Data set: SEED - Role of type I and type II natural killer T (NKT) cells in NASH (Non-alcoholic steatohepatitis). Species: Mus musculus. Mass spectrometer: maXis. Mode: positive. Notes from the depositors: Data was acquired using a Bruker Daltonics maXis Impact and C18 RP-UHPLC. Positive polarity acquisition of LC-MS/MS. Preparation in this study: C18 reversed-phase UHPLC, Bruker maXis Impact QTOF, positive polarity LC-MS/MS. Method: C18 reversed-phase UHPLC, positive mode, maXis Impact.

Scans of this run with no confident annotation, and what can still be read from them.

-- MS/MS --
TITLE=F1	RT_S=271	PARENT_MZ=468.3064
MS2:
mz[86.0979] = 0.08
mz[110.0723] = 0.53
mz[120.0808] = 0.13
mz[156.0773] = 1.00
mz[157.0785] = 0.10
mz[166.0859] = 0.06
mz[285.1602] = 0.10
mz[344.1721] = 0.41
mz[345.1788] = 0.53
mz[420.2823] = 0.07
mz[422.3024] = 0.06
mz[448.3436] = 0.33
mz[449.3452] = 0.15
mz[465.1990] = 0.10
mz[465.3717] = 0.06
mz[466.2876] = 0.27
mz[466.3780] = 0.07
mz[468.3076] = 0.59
Ion formula probably C24H42N3O6+. A better scan would help confirm this.

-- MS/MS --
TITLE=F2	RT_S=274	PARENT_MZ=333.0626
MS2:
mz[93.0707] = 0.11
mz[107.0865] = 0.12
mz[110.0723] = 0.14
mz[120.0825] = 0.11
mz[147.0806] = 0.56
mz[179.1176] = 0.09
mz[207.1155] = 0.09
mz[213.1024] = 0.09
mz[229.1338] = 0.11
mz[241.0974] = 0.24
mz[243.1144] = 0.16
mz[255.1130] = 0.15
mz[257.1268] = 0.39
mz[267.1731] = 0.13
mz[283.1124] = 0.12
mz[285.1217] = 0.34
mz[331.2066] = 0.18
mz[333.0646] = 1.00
Ion formula C12H14N4NaO4S+; adduct and structure open. This ion alone may not settle the call. Some main peaks are unassigned, so the spectrum may be mixed.

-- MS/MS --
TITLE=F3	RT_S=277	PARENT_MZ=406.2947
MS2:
mz[86.0990] = 0.05
mz[105.0712] = 0.06
mz[145.1016] = 0.06 <C11H13+>
mz[147.1146] = 0.05
mz[157.1011] = 0.08 <C12H13+>
mz[159.1170] = 0.11 <C12H15+>
mz[173.1294] = 0.05
mz[211.1509] = 0.08
mz[253.1942] = 0.06
mz[335.2359] = 0.04
mz[353.2456] = 0.17
mz[354.2560] = 0.05 <C24H34O2+•>
mz[370.2747] = 0.08 <C24H36NO2+ (2 H2O lost)>
mz[371.2602] = 0.08 <C24H35O3+ (H2O + NH3 lost)>
mz[388.2864] = 0.43 <C24H38NO3+ (H2O lost)>
mz[389.2863] = 0.08
mz[404.2809] = 0.06
mz[406.2953] = 1.00 <precursor>
Ion formula C24H40NO4+; adduct and structure open. A better scan would help confirm this. (p = 0.93).
Structure candidates for C24H39NO4 [M+H]+, most likely first: CC(CCC(=O)O)C1CCC2C3C(O)CC4CC(N)CCC4(C)C3CC(=O)C12C 8%; CC(CCC(N)=O)C1CCC2C3C(O)CC4CC(O)C=CC4(C)C3CC(O)C12C 4%; something else 88%

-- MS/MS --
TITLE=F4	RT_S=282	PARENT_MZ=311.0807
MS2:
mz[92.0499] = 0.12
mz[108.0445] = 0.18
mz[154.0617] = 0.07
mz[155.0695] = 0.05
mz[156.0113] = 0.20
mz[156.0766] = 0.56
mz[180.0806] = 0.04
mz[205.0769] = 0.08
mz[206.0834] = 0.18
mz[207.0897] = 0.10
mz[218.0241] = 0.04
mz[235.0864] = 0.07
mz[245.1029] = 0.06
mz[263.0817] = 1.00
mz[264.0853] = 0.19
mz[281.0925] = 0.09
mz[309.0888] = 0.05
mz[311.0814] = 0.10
Ion formula C12H15N4O4S+; adduct and structure open.

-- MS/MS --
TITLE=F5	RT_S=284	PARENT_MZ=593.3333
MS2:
mz[343.1654] = 1.00 <C19H23N2O4+>
mz[344.1720] = 0.80
mz[345.1761] = 0.16
mz[466.2336] = 0.05 <C26H32N3O5+>
mz[467.2411] = 0.05
mz[468.2491] = 0.17 <C26H34N3O5+>
mz[469.2558] = 0.14 <C26H35N3O5+•>
mz[470.2625] = 0.05
mz[591.3179] = 0.16
mz[593.3334] = 0.28 <precursor>
Likely formula C33H44N4O6 ([M+H]+, ion C33H45N4O6+). Class: Tetrapyrroles and derivatives. (p = 0.88).
Structure candidates for C33H44N4O6 [M+H]+, most likely first: CCC1=C(C)C(=O)NC1CC1=NC(=Cc2[nH]c(CC3NC(=O)C(CC)C3C)c(C)c2CCC(=O)O)C(CCC(=O)O)=C1C (in silico) 12%; CCC=C(C)C(Cc1[nH]c(C=C2N=C(CC3NC(=O)C(C)=C3CC)C(C)=C2CCC(=O)O)c(CCC(=O)O)c1C)NC=O 4%; something else 84%

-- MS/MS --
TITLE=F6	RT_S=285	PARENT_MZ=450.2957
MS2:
mz[110.0721] = 0.54 <C5H8N3+>
mz[120.0822] = 0.08
mz[130.0636] = 0.08
mz[133.1005] = 0.08 <C10H13+>
mz[136.0613] = 0.15 <C4H10NO4+>
mz[156.0775] = 0.48 <C6H10N3O2+>
mz[157.0808] = 0.06
mz[159.0910] = 0.05 <C10H11N2+>
mz[173.1312] = 0.06
mz[369.0656] = 0.19
mz[387.0724] = 0.14
mz[404.2927] = 0.31 <C23H38N3O3+ (CH2O2 lost)>
mz[405.2904] = 0.11
mz[406.3075] = 0.07 <C23H40N3O3+ (CO2 lost)>
mz[414.3074] = 0.05
mz[432.3122] = 0.08
mz[448.2820] = 0.13
mz[450.2995] = 1.00 <precursor>
Likely formula C24H39N3O5 ([M+H]+, ion C24H40N3O5+). Class: Carboxylic acids and derivatives. (p = 0.76)

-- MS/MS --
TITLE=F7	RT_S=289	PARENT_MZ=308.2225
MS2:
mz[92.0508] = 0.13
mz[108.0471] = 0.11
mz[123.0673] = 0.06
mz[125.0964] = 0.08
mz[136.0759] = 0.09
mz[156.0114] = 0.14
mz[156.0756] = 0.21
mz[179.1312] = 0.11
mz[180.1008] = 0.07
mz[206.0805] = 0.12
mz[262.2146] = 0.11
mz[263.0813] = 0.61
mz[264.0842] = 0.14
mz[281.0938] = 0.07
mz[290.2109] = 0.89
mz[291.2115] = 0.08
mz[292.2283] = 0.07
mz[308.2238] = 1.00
Ion formula probably C18H30NO3+. A better scan would help confirm this.

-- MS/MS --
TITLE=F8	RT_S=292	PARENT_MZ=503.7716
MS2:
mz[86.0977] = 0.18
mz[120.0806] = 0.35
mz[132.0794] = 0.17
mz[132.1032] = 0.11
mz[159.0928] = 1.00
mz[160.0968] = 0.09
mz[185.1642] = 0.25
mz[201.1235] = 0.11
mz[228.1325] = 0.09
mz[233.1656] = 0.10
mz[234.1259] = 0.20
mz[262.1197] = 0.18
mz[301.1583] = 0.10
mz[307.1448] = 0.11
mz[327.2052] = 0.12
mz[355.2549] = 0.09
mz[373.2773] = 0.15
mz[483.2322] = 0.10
Small ions: 120.0806 C8H10N+. Commonly read as 120.0806 (phenylalanine immonium), though other structures fit. No formula scored well. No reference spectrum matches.

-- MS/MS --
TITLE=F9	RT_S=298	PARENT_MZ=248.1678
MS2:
mz[61.0136] = 0.07
mz[67.0564] = 0.05
mz[69.0722] = 0.28
mz[79.0558] = 0.07
mz[81.0714] = 0.10
mz[83.0864] = 0.13 <C6H11+>
mz[93.0707] = 0.27 <C7H9+>
mz[95.0867] = 0.19
mz[97.0655] = 0.32 <C6H9O+>
mz[107.0858] = 0.33 <C8H11+>
mz[109.1014] = 0.20 <C8H13+>
mz[111.0796] = 0.08 <C7H11O+>
mz[111.1180] = 0.11 <C8H15+>
mz[135.1169] = 1.00 <C10H15+>
mz[136.1198] = 0.06
mz[143.0893] = 0.09 <C8H15S+>
mz[153.1275] = 0.58 <C10H17O+ (C2H9NOS lost)>
mz[171.1382] = 0.10 <C10H19O2+ (C2H7NS lost)>
Ion formula probably C12H26NO2S+. A better scan would help confirm this. (p = 0.85)

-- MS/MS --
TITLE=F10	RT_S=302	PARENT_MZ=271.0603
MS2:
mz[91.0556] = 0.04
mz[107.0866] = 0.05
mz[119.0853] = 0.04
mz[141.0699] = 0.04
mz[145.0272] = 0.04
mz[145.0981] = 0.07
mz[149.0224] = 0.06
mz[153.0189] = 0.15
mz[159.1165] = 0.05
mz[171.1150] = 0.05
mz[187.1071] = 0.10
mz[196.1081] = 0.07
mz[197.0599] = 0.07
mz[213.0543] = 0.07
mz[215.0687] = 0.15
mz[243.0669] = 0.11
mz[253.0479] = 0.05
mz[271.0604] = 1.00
Ion formula C15H11O5+; adduct and structure open.

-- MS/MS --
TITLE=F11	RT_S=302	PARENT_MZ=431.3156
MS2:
mz[95.0860] = 0.18 <C7H11+>
mz[141.0921] = 0.18 <C8H13O2+>
mz[145.1016] = 0.23 <C11H13+>
mz[147.1182] = 0.17
mz[159.1174] = 0.14 <C12H15+>
mz[161.1323] = 0.20 <C12H17+>
mz[171.1169] = 0.18 <C13H15+>
mz[173.1330] = 0.16 <C13H17+>
mz[211.1478] = 0.26 <C16H19+>
mz[253.1946] = 0.33 <C19H25+>
mz[255.2074] = 0.15
mz[270.1975] = 0.15 <C19H26O+•>
mz[271.2046] = 0.22
mz[395.2944] = 0.50 <C27H39O2+ (2 H2O lost)>
mz[411.3033] = 0.30
mz[413.3056] = 0.14 <C27H41O3+ (H2O lost)>
mz[429.2614] = 0.42
mz[429.3107] = 1.00
Ion formula C27H43O4+; adduct and structure open. A better scan would help confirm this. (p = 0.96)

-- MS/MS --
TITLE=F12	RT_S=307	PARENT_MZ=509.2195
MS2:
mz[121.1032] = 0.08
mz[147.1164] = 0.09 <C11H15+>
mz[187.1510] = 0.06 <C11H23S+>
mz[215.1803] = 0.06 <C16H23+>
mz[355.2196] = 0.07
mz[355.2628] = 0.42 <C22H36NaO2+>
mz[356.2667] = 0.30
mz[373.2747] = 0.19
mz[411.2498] = 1.00 <C24H36NaO4+ (H2O4S lost)>
mz[412.2542] = 0.36
mz[413.2666] = 0.92 <C24H38NaO4+ (O4S lost)>
mz[414.2682] = 0.13
mz[415.2646] = 0.10
mz[429.2607] = 0.36 <C24H38NaO5+ (SO3 lost)>
mz[430.2680] = 0.15
mz[463.2388] = 0.06
mz[506.2834] = 0.08
mz[507.2760] = 0.07
Likely formula C24H38O8S ([M+Na]+, ion C24H38NaO8S+). Class: Steroids and steroid derivatives. A better scan would help confirm this. (p = 0.90).
Structure candidates for C24H38O8S [M+Na]+, most likely first: CC(CCC(=O)O)C1CCC2C3C(O)CC4CC(OS(=O)(=O)O)CCC4(C)C3CC(=O)C12C (in silico) 10%; CC(CCC(=O)O)C1CCC2C3C(OS(=O)(=O)O)CC4CC(=O)CCC4(C)C3CC(O)C12C 10%; something else 80%

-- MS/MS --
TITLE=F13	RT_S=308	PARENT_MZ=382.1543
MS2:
mz[182.0496] = 1.00 <C6H8N5S+>
mz[183.0500] = 0.07
mz[194.0492] = 0.27
mz[250.1119] = 0.77 <C11H16N5S+ (piece *n1cnc2c(NCC=C(C)C)nc(SC)nc21)>
mz[251.1147] = 0.08
mz[382.1557] = 0.08 <precursor>
Likely CSc1nc(NCC=C(C)C)c2ncn(C3OC(CO)C(O)C3O)c2n1 (C16H23N5O4S, [M+H]+). Class: Purine nucleosides. (p = 0.75).
Structure candidates for C16H23N5O4S [M+H]+, most likely first: CSc1nc(NCC=C(C)C)c2ncn(C3OC(CO)C(O)C3O)c2n1 75%; something else 25%

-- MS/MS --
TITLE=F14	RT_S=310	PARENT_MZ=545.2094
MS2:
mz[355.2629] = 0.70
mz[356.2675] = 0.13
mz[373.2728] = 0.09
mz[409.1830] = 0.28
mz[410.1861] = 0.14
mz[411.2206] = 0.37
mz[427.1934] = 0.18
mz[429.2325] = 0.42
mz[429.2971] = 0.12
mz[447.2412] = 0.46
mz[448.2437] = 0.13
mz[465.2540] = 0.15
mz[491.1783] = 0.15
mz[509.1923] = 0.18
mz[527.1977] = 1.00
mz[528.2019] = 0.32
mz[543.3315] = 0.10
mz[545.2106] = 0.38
Mass differences fit 3 H2O to 491.1783, SO3 to 465.2540. No formula scored well. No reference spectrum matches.

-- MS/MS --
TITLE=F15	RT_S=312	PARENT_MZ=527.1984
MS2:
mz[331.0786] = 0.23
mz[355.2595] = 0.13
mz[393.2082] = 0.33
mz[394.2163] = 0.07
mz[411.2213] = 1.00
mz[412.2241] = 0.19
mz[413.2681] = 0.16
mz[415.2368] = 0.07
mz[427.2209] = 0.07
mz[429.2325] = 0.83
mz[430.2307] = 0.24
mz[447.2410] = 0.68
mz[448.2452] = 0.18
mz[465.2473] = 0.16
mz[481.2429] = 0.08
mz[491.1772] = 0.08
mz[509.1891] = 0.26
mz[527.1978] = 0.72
Mass differences fit H2O to 509.1891, SO3 to 447.2410. No formula scored well. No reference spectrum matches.
